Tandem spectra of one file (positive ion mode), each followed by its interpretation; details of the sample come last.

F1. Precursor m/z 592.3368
60.0811 [193] <C3H10N+>; 71.0729 [84]; 86.0964 [243] <C5H12N+>; 104.1069 [1000] <C5H14NO+>;
146.9815 [49] <C2H5NaO4P+>; 533.2637 [153] <C27H43NaO7P+ loss of C3H9N>; 592.3353 [255] <precursor>
Identity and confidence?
Likely the lipid LPC 22:5 (C30H52NO7P, [M+Na]+). Eluted at 13.3 min.

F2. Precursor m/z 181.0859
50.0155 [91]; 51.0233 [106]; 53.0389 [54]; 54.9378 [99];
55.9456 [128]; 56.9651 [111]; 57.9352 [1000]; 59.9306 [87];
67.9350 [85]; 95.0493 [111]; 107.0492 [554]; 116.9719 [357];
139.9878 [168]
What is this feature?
Best ion formula, uncertain: C10H13O3+. Much of the strong signal is not assigned to this ion. Eluted at 13.3 min.

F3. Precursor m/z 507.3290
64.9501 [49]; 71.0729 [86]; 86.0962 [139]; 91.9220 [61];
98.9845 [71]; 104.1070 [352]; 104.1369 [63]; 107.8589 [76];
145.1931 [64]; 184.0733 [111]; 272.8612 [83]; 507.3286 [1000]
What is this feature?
Fragments with one fitting formula: 104.1070 C5H14NO+, 86.0962 C5H12N+. Commonly read as 104.1070 (choline), though other structures fit. Formula: undetermined. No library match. Eluted at 13.7 min.

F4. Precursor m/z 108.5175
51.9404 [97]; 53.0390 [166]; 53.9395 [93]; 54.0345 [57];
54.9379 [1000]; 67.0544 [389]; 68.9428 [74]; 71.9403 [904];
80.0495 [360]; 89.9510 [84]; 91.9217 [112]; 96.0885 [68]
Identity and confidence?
Likely inorganic or metal-containing ion. Eluted at 14.4 min.

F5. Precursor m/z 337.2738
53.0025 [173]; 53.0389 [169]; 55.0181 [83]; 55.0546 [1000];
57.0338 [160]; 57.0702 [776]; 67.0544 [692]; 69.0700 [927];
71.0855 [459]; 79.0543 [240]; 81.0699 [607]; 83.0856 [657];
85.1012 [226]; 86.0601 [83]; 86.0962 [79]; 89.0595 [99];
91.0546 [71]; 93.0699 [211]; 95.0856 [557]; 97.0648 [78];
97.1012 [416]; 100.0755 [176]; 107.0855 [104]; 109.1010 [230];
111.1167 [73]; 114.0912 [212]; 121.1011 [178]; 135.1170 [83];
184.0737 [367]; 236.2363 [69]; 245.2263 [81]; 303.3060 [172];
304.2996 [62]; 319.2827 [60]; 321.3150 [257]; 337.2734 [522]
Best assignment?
Fragments with one fitting formula: 135.1170 C10H15+, 121.1011 C9H13+, 114.0912 C6H12NO+, 111.1167 C8H15+, 109.1010 C8H13+, 107.0855 C8H11+, 97.1012 C7H13+, 97.0648 C6H9O+, 95.0856 C7H11+, 93.0699 C7H9+, 91.0546 C7H7+, 89.0595 C4H9O2+, 86.0962 C5H12N+, 86.0601 C4H8NO+, 85.1012 C6H13+, 83.0856 C6H11+, 81.0699 C6H9+, 79.0543 C6H7+, 71.0855 C5H11+, 69.0700 C5H9+, 67.0544 C5H7+, 57.0702 C4H9+, 57.0338 C3H5O+, 55.0546 C4H7+, 55.0181 C3H3O+, 53.0389 C4H5+. Formula: undetermined. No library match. Eluted at 14.7 min.

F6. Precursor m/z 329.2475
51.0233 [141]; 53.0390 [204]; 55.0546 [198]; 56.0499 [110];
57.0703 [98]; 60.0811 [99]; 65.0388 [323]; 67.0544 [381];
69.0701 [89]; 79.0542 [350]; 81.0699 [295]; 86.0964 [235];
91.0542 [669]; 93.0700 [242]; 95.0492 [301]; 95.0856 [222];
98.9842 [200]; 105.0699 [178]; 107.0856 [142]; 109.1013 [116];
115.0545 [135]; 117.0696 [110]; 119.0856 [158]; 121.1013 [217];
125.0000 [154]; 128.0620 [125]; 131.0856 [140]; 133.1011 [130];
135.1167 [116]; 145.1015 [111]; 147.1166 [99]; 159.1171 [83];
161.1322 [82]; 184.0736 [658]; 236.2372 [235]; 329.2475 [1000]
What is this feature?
Fragments with one fitting formula: 161.1322 C12H17+, 159.1171 C12H15+, 147.1166 C11H15+, 145.1015 C11H13+, 135.1167 C10H15+, 133.1011 C10H13+, 131.0856 C10H11+, 121.1013 C9H13+, 119.0856 C9H11+, 117.0696 C9H9+, 115.0545 C9H7+, 109.1013 C8H13+, 107.0856 C8H11+, 105.0699 C8H9+, 95.0856 C7H11+, 95.0492 C6H7O+, 93.0700 C7H9+, 91.0542 C7H7+, 86.0964 C5H12N+, 81.0699 C6H9+, 79.0542 C6H7+, 69.0701 C5H9+, 67.0544 C5H7+, 65.0388 C5H5+, 60.0811 C3H10N+, 57.0703 C4H9+, 56.0499 C3H6N+, 55.0546 C4H7+, 53.0390 C4H5+, 51.0233 C4H3+. Commonly read as 91.0542 (benzyl or tropylium), though other structures fit. Formula: undetermined. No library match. Eluted at 14.7 min.

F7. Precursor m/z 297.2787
53.0027 [76] <C3HO+>; 53.0388 [56] <C4H5+>; 55.0546 [1000] <C4H7+>; 57.0701 [691] <C4H9+>;
59.9306 [92]; 67.0544 [319] <C5H7+>; 69.0700 [802] <C5H9+>; 71.0856 [334] <C5H11+>;
79.0540 [129] <C6H7+>; 81.0700 [447] <C6H9+>; 83.0855 [530] <C6H11+>; 85.1014 [56] <C6H13+>;
93.0700 [327] <C7H9+>; 95.0855 [305] <C7H11+>; 97.0649 [94] <C6H9O+>; 97.1013 [310] <C7H13+>;
107.0855 [101] <C8H11+>; 109.1016 [67] <C8H13+>; 111.0802 [89] <C7H11O+>; 121.1010 [236] <C9H13+>;
123.1167 [62] <C9H15+>; 135.1168 [130] <C10H15+>; 149.1328 [104] <C11H17+>; 247.2417 [401] <C18H31+ loss of CH6O2>;
265.2535 [439] <C18H33O+ loss of CH4O>; 297.2794 [83] <precursor>
Best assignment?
Tentatively the lipid FA 18:1 methyl ester (C19H36O2, [M+H]+). Eluted at 15.4 min.

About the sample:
Sample origin: Homo sapiens
Instrument: Q Exactive
Material: plasma
Clinical group: first episode psychosis
Dataset: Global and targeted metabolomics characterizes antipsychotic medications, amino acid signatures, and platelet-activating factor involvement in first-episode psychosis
